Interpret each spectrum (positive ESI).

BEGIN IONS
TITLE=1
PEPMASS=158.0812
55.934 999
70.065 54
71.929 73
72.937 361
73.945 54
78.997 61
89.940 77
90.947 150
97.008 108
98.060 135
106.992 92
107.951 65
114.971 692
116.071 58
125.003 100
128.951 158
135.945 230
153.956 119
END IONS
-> Best ion formula, uncertain: C7H12NO3+. The call may need more than this one scan. Much of the strong signal is not assigned to this ion.

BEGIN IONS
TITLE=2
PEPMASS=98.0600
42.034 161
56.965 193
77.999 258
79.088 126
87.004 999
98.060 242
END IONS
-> Best ion formula, uncertain: C5H8NO+. Much of the strong signal is not assigned to this ion.

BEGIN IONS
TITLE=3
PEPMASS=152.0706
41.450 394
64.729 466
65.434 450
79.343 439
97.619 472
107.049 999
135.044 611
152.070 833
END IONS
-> Best ion formula, uncertain: C8H10NO2+. This scan alone may not settle the call.

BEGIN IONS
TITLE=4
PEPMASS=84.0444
42.034 182 C2H4N+ (C2H2O lost)
42.905 155
56.049 274 C3H6N+ (CO lost)
84.044 999 C4H6NO+ precursor
END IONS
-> Ion C4H6NO+, likely [M+H]+ of C4H5NO; structure open. (p = 0.89).

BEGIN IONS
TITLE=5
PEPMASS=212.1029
52.990 64
124.075 74 C7H10NO+ (C2H4N2O2 lost)
134.060 999 C8H8NO+ (CH6N2O2 lost)
152.070 768 C8H10NO2+ (CH4N2O lost)
152.956 67
212.102 77 C9H14N3O3+ precursor
END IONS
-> Ion C9H14N3O3+, likely [M+H]+ of C9H13N3O3; structure open. (p = 0.88).
Chance of each structure for C9H13N3O3 [M+H]+: Cc1ncc(CO)c(CN(C)N=O)c1O (13%) | something else (87%)

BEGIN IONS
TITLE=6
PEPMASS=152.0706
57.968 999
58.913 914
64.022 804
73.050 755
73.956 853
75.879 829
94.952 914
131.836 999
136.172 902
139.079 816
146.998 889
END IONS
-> Best ion formula, uncertain: C8H10NO2+. May be an in-source fragment. Much of the strong signal is not assigned to this ion.

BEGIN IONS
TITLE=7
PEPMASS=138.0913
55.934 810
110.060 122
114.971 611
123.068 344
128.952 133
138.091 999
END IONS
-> The ion is C8H12NO+. Much of the strong signal is not assigned to this ion.

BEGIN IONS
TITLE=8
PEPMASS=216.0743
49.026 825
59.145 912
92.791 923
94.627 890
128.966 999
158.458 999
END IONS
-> The ion is C9H11N3NaO2+. This ion alone may not settle the call. Much of the strong signal is not assigned to this ion.

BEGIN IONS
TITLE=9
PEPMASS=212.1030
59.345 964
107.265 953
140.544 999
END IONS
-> Best ion formula, uncertain: C9H14N3O3+. This ion alone may not settle the call. Much of the strong signal is not assigned to this ion.

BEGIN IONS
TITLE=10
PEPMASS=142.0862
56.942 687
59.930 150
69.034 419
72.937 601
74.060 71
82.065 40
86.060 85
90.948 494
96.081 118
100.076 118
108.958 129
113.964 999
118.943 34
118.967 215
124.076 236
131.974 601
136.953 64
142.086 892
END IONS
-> Best ion formula, uncertain: C7H12NO2+. The call may need more than this one scan. Much of the strong signal is not assigned to this ion.

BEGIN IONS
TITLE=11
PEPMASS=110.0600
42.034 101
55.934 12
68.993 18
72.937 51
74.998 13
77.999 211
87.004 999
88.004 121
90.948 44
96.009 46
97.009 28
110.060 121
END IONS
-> The ion is C6H8NO+. May be an in-source fragment. Much of the strong signal is not assigned to this ion.

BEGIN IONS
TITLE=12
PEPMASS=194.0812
139.882 171
176.071 624 C10H10NO2+ (H2O lost)
177.078 321 C10H11NO2+•
194.081 999 C10H12NO3+ precursor
END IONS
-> Ion C10H12NO3+, likely [M+H]+ of C10H11NO3; structure open. (p = 0.89).

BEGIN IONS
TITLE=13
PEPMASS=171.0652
46.065 649
65.039 549 C5H5+ (C3H6O4 lost)
111.044 599 C6H7O2+ (C2H4O2 lost)
139.039 999 C7H7O3+ (CH4O lost)
END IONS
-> Ion C8H11O4+, likely [M+H]+ of C8H10O4; structure open. (p = 0.90).
Chance of each structure for C8H10O4 [M+H]+: COc1cc(O)cc(OC)c1O (24%) | something else (76%)

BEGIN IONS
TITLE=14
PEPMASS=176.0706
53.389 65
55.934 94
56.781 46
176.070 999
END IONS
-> The ion is C10H10NO2+. This ion alone may not settle the call.

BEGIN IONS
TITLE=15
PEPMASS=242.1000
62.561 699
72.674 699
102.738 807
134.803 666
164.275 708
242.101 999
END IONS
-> The ion is C9H17NNaO5+. This ion alone may not settle the call. Much of the strong signal is not assigned to this ion.

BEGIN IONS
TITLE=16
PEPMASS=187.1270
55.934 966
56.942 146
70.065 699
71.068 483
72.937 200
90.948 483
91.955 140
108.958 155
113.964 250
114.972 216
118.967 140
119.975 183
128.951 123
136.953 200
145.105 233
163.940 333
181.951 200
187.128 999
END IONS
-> The ion is C8H16N3O2+. The selected precursor is its M+1 isotope peak.

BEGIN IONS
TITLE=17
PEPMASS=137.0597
43.018 21
55.934 773
65.038 109 C5H5+ (C3H4O2 lost)
67.054 17
79.054 21
81.070 62 C6H9+ (C2O2 lost)
91.054 999 C7H7+ (CH2O2 lost)
92.057 24
95.086 21
96.961 19
109.065 49 C7H9O+ (CO lost)
110.060 15
111.984 17
114.971 245
119.049 283 C8H7O+ (H2O lost)
122.092 12
128.951 179
137.060 659 C8H9O2+ precursor
END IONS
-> Tentatively Phenylacetic acid, O=C(O)Cc1ccccc1 (C8H8O2, [M+H]+). (p = 0.67).
Chance of each structure for C8H8O2 [M+H]+: Phenylacetic acid, O=C(O)Cc1ccccc1 (67%) | 2'-Hydroxyacetophenone, CC(=O)c1ccccc1O (5%) | 3,4-Dihydroxystyrene, C=Cc1ccc(O)c(O)c1 (4%) | something else (24%)

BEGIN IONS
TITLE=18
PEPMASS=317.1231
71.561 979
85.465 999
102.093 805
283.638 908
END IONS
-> The ion is C14H21O8+. This ion alone may not settle the call. Much of the strong signal is not assigned to this ion.

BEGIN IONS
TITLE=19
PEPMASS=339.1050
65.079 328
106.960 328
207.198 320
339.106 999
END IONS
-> Best ion formula, uncertain: C14H20NaO8+.

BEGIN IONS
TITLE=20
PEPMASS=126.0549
56.965 109
71.087 67
80.049 254 C5H6N+ (CH2O2 lost)
84.960 354
108.044 999 C6H6NO+ (H2O lost)
126.055 182 C6H8NO2+ precursor
END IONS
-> Ion C6H8NO2+, likely [M+H]+ of C6H7NO2; structure open. (p = 0.90).

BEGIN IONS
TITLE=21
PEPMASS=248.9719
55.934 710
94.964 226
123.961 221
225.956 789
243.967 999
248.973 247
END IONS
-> Likely inorganic or metal-containing ion. (p = 0.65).

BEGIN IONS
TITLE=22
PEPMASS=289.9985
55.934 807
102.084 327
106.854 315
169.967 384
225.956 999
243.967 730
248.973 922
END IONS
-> Likely inorganic or metal-containing ion. (p = 0.80).

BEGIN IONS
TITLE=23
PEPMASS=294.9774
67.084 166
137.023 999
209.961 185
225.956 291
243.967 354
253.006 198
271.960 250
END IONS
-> Likely inorganic or metal-containing ion. (p = 0.80).

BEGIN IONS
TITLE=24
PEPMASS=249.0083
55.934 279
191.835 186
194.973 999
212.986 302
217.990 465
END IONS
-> Likely inorganic or metal-containing ion. (p = 0.65).

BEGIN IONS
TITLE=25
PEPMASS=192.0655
52.010 104
133.074 122
146.060 109 C9H8NO+ (CH2O2 lost)
175.063 986 C10H9NO2+•
192.066 999 C10H10NO3+ precursor
END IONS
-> Ion C10H10NO3+, likely [M+H]+ of C10H9NO3; structure open. (p = 0.90).
Chance of each structure: 1-hydroxy-6-methylquinolin-1-ium-7,8-diol, Cc1cc2ccc[n+](O)c2c(O)c1O as [M]+ (12%) | 1a,2-dihydroxy-7,7a-dihydrocyclopropa[b]quinolin-1-one, O=C1C2Cc3ccccc3N(O)C12O as [M+H]+ (5%) | methyl 1-oxido-1H-indol-1-ium-6-carboxylate, COC(=O)c1ccc2c(c1)[NH+]([O-])C=C2 as [M+H]+ (4%) | N-(4-oxo-2,3-dihydrochromen-6-yl)methanimine oxide, C=[N+]([O-])c1ccc2c(c1)C(=O)CCO2 as [M+H]+ (3%) | something else (76%)
